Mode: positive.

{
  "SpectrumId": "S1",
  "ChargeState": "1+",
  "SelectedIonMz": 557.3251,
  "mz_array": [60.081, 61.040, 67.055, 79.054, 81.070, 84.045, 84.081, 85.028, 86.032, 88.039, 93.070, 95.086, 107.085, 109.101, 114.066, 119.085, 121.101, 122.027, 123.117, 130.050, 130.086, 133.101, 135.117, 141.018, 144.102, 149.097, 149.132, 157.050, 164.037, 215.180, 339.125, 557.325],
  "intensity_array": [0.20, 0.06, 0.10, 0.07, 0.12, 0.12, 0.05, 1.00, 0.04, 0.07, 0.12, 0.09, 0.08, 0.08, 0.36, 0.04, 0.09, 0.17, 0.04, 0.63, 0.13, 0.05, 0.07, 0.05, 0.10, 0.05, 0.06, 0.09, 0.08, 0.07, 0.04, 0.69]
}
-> By mass alone: 157.050 C7H9O4+, 149.132 C11H17+, 144.102 C7H14NO2+, 135.117 C10H15+, 133.101 C10H13+, 130.086 C6H12NO2+, 130.050 C5H8NO3+, 121.101 C9H13+, 114.066 C4H8N3O+, 109.101 C8H13+, 107.085 C8H11+, 95.086 C7H11+, 93.070 C7H9+, 88.039 C3H6NO2+, 85.028 C4H5O2+, 84.045 C4H6NO+, 81.070 C6H9+, 79.054 C6H7+, 67.055 C5H7+, 60.081 C3H10N+. Commonly read as 85.028 (the acylcarnitine marker), though other structures fit. Retention 4.9 min.

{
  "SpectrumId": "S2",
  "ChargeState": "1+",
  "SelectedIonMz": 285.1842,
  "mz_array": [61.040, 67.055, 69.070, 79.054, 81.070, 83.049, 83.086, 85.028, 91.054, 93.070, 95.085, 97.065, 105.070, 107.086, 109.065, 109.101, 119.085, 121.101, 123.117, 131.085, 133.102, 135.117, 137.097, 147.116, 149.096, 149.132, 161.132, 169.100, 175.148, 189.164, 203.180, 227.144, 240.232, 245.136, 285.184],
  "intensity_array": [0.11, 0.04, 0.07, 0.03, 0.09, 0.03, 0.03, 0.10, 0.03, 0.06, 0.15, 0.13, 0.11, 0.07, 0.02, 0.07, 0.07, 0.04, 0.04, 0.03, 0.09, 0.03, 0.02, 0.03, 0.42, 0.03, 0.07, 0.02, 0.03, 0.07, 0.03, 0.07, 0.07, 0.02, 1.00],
  "ion": ["", "C5H7+", "C5H9+", "C6H7+", "C6H9+", "C5H7O+", "C6H11+", "C4H5O2+", "C7H7+", "C7H9+", "C7H11+", "C6H9O+", "C8H9+", "C8H11+", "C7H9O+", "C8H13+", "C9H11+", "C9H13+", "C9H15+", "C10H11+", "C10H13+", "C10H15+", "C9H13O+", "C11H15+", "C10H13O+", "C11H17+", "C12H17+", "C13H13+", "C13H19+", "C14H21+ (loss of C5H4O2)", "C15H23+ (loss of C4H2O2)", "C16H19O+ (loss of C3H6O)", "", "", "C19H25O2+ precursor"]
}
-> Likely formula C19H24O2 ([M+H]+, ion C19H25O2+). (p = 0.87). Retention 4.9 min.

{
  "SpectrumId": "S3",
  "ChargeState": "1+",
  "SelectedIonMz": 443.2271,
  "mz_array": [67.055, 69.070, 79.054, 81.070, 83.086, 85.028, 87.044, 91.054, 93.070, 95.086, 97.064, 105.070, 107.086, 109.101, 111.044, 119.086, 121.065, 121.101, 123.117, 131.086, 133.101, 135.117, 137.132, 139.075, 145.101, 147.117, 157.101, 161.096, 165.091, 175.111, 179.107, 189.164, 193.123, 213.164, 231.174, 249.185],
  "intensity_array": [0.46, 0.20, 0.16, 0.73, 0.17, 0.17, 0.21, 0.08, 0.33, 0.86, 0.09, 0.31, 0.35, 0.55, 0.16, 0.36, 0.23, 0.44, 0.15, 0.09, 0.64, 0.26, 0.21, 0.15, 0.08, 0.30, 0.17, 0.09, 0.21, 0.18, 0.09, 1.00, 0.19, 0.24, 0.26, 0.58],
  "ion": ["C5H7+", "C5H9+", "C6H7+", "C6H9+", "C6H11+", "C4H5O2+", "C4H7O2+", "C7H7+", "C7H9+", "C7H11+", "C6H9O+", "C8H9+", "C8H11+", "C8H13+", "C6H7O2+", "C9H11+", "C8H9O+", "C9H13+", "C9H15+", "C10H11+", "C10H13+", "C10H15+", "C10H17+", "C8H11O2+", "C11H13+", "C11H15+", "C12H13+", "C11H13O+", "C10H13O2+", "C12H15O+", "C11H15O2+", "C14H21+", "C12H17O2+", "C16H21+", "C16H23O+", "C16H25O2+"]
}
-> Likely formula C22H34O9 ([M+H]+, ion C22H35O9+). (p = 0.81). Retention 4.9 min.

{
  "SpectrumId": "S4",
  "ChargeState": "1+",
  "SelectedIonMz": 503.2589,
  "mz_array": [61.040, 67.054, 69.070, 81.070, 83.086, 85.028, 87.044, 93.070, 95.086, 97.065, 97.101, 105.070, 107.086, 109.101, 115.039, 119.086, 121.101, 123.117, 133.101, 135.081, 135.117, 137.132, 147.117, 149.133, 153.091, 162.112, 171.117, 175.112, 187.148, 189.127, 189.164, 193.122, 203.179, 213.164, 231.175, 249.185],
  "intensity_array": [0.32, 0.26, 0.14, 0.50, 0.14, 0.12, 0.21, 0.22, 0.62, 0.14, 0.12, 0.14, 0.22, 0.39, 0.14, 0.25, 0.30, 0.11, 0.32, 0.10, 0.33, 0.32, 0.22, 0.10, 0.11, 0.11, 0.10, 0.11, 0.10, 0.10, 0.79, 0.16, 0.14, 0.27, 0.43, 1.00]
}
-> Ranked ion formulas (unconfirmed): C23H39N2O10+ 0.65. If C23H39N2O10+: peaks explained: 249.185 C16H25O2+, 231.175 C16H23O+, 213.164 C16H21+, 203.179 C15H23+, 193.122 C12H17O2+, 189.164 C14H21+, 189.127 C13H17O+, 187.148 C14H19+, 175.112 C12H15O+, 171.117 C13H15+, 162.112 C7H16NO3+, 153.091 C9H13O2+, 149.133 C11H17+, 147.117 C11H15+, 137.132 C10H17+, 135.117 C10H15+, 135.081 C9H11O+, 133.101 C10H13+, 123.117 C9H15+, 121.101 C9H13+, 119.086 C9H11+, 115.039 C5H7O3+, 109.101 C8H13+, 107.086 C8H11+, 105.070 C8H9+, 97.101 C7H13+, 97.065 C6H9O+, 95.086 C7H11+, 93.070 C7H9+, 87.044 C4H7O2+, 85.028 C4H5O2+, 83.086 C6H11+, 81.070 C6H9+, 69.070 C5H9+, 67.054 C5H7+. Retention 4.9 min.

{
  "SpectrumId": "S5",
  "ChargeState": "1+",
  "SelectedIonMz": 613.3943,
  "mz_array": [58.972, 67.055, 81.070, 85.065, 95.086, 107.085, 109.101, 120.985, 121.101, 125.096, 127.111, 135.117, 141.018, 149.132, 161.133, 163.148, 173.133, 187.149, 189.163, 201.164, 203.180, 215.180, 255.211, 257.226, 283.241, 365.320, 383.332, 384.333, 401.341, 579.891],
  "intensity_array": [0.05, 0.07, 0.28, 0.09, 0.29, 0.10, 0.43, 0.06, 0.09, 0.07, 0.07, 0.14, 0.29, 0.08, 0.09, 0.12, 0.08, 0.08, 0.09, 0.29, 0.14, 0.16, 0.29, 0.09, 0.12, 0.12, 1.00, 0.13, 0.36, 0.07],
  "ion": ["", "C5H7+", "C6H9+", "C5H9O+", "C7H11+", "C8H11+", "C8H13+", "", "C9H13+", "C8H13O+", "C8H15O+", "C10H15+", "C6H5O4+", "C11H17+", "C12H17+", "C12H19+", "C13H17+", "", "C14H21+", "C15H21+", "C15H23+", "C16H23+", "C19H27+", "C19H29+", "C21H31+", "", "C27H43O+", "", "C27H45O2+", ""]
}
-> Likely formula C33H56O10 ([M+H]+, ion C33H57O10+). (p = 0.90). Retention 5.0 min.

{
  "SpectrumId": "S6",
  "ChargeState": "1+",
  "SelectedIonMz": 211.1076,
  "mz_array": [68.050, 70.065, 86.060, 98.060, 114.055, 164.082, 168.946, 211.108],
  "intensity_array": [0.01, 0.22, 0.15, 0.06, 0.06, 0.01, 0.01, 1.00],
  "ion": ["C4H6N+", "C4H8N+", "C4H8NO+", "C5H8NO+", "C5H8NO2+ (loss of C5H7NO)", "", "", "C10H15N2O3+ precursor"]
}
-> [M+H]+ of C10H14N2O3; a weak lead is Cyclic-Pro-hyp, O=C1C2CC(O)CN2C(=O)C2CCCN12 or something close to it. Class: Carboxylic acids and derivatives. (p = 0.61). Retention 5.0 min.
Candidates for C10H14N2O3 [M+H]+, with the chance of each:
0.61 Cyclic-Pro-hyp, O=C1C2CC(O)CN2C(=O)C2CCCN12
0.39 not listed

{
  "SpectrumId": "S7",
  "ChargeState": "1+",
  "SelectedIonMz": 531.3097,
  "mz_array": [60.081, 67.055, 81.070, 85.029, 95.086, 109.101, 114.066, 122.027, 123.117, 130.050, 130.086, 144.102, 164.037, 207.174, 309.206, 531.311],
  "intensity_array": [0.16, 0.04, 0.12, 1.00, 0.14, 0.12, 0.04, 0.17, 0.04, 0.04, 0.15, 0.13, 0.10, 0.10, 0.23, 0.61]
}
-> Ranked ion formulas (unconfirmed): C26H47N2O7S+ 0.68. If C26H47N2O7S+: main product ions: 309.206 C18H29O4+, 207.174 C14H23O+, 164.037 C5H10NO3S+, 144.102 C7H14NO2+, 130.086 C6H12NO2+, 130.050 C5H8NO3+, 123.117 C9H15+, 122.027 C3H8NO2S+, 109.101 C8H13+, 95.086 C7H11+, 85.029 C4H5O2+, 81.070 C6H9+, 67.055 C5H7+, 60.081 C3H10N+. Retention 5.0 min.

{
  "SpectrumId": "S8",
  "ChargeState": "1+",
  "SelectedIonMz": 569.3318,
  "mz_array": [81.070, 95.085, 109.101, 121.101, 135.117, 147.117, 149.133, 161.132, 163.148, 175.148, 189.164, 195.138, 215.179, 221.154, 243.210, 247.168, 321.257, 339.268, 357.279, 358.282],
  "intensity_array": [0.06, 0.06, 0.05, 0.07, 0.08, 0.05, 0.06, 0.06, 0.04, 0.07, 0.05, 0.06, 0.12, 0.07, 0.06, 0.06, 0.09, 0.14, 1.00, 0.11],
  "ion": ["C6H9+", "C7H11+", "C8H13+", "C9H13+", "C10H15+", "C11H15+", "C11H17+", "C12H17+", "C12H19+", "C13H19+", "C14H21+", "C12H19O2+", "C16H23+", "C14H21O2+", "C18H27+", "C16H23O2+", "", "C24H35O+", "C24H37O2+", ""]
}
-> [M+H]+ of C30H48O10; probably CC(CCC(=O)O)C1CCC2C3C(O)CC4CC(OC5OC(C(=O)O)C(O)C(O)C5O)CCC4(C)C3CCC12C or a near isomer. (p = 0.86). Retention 5.0 min.

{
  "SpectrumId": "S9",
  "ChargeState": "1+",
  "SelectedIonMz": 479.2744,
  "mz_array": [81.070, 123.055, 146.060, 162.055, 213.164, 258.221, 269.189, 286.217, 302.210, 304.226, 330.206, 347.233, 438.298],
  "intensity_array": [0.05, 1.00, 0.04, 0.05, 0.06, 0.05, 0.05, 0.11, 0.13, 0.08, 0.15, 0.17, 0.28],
  "ion": ["C6H9+", "C6H7N2O+", "C9H8NO+", "C9H8NO2+", "C16H21+", "C18H28N+", "C19H25O+", "C19H28NO+", "C19H28NO2+", "C19H30NO2+", "C20H28NO3+", "C20H31N2O3+", ""]
}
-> Tentative composition C25H39N2O7+. (p = 0.59). Retention 5.0 min.

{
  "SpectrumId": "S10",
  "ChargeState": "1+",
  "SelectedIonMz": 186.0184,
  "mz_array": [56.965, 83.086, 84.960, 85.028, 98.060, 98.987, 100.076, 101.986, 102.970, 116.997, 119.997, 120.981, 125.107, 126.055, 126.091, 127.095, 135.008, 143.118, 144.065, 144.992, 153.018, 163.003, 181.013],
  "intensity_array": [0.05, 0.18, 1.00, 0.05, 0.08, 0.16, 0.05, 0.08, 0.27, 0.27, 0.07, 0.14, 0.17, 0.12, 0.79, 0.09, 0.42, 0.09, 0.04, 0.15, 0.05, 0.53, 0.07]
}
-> Unassigned. Retention 5.0 min.

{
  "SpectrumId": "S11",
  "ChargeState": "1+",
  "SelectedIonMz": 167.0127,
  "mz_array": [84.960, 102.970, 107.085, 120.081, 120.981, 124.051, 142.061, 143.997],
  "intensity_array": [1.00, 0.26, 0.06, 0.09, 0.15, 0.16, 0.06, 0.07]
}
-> Reads as inorganic or metal-containing ion. This scan alone may not settle the call. (p = 0.78). Retention 5.0 min.

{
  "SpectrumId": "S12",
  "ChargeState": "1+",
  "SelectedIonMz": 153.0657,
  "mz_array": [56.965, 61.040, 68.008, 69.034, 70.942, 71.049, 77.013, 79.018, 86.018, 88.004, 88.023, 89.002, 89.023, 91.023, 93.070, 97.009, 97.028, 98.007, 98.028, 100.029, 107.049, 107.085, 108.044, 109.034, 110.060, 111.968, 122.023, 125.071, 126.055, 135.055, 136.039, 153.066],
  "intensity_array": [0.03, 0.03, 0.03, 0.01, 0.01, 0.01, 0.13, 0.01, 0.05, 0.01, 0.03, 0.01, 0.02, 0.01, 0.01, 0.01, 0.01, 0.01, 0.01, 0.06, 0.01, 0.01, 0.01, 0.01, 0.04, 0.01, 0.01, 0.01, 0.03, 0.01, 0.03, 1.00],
  "ion": ["", "", "", "C4H5O+ (loss of C3H4N2O)", "", "C4H7O+ (loss of C3H2N2O)", "C4HN2+ (loss of C3H8O2)", "", "", "", "", "", "", "", "", "", "C5H5O2+ (loss of C2H4N2)", "", "", "", "", "", "C6H6NO+ (loss of CH3NO)", "", "C6H8NO+ (loss of HNCO)", "", "C6H4NO2+ (loss of CH5N)", "C6H9N2O+ (loss of CO)", "C6H8NO2+ (loss of HCN)", "C7H7N2O+ (loss of H2O)", "C7H6NO2+ (loss of NH3)", "C7H9N2O2+ precursor"]
}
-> [M+H]+ of C7H8N2O2, probably N1-Methyl-2-pyridone-5-carboxamide, Cn1cc(C(N)=O)ccc1=O. (p = 0.86). Retention 5.0 min.
Candidates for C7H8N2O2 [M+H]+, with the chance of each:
0.86 N1-Methyl-2-pyridone-5-carboxamide, Cn1cc(C(N)=O)ccc1=O
0.14 not listed

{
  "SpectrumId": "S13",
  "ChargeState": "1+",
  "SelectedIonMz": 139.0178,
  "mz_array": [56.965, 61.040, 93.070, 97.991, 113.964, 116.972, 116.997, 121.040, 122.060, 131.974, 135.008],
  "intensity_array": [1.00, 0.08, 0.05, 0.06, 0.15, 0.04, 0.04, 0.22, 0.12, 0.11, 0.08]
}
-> Probably not a sample metabolite as such: calcium adduct ion, CaC4H7N2O+. This scan alone may not settle the call. (p = 0.90). Retention 5.0 min.

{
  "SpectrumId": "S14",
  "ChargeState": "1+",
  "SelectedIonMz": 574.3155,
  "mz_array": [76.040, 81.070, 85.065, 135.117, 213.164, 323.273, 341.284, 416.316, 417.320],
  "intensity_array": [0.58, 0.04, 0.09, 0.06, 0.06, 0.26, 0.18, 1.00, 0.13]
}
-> Ranked ion formulas (unconfirmed): C35H44NO6+ 0.56. If C35H44NO6+: fragment formulas: 341.284 C24H37O+, 323.273 C24H35+, 213.164 C16H21+, 135.117 C10H15+, 85.065 C5H9O+, 81.070 C6H9+, 76.040 C2H6NO2+. Retention 5.0 min.

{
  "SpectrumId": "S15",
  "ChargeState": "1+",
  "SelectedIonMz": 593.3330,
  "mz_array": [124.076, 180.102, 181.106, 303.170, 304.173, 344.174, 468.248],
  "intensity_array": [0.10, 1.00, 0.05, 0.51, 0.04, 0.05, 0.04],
  "ion": ["C7H10NO+", "C10H14NO2+", "", "C17H23N2O3+", "", "", "C26H34N3O5+"]
}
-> [M+H]+ of C33H44N4O6; best candidate, uncertain: Urobilinogen, CCC1=C(C)C(Cc2[nH]c(Cc3[nH]c(CC4NC(=O)C(C)=C4CC)c(C)c3CCC(=O)O)c(CCC(=O)O)c2C)NC1=O. Class: Tetrapyrroles and derivatives. (p = 0.70). Retention 5.0 min.
Candidates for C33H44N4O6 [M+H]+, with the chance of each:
0.70 Urobilinogen, CCC1=C(C)C(Cc2[nH]c(Cc3[nH]c(CC4NC(=O)C(C)=C4CC)c(C)c3CCC(=O)O)c(CCC(=O)O)c2C)NC1=O
0.06 CCC1=C(C)C(Cc2[nH]c(Cc3[nH]c(CC4NC(=O)C(CC)=C4C)c(C)c3CCC(=O)O)c(CCC(=O)O)c2C)NC1=O
0.24 not listed

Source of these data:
Sample origin: Homo sapiens
Instrument: Q Exactive
Method: C18 RP-UHPLC, positive mode, Q Exactive
Material: urine
Study: IIN - Seed Urine Data
Keywords: Urine, Diabetes, Human
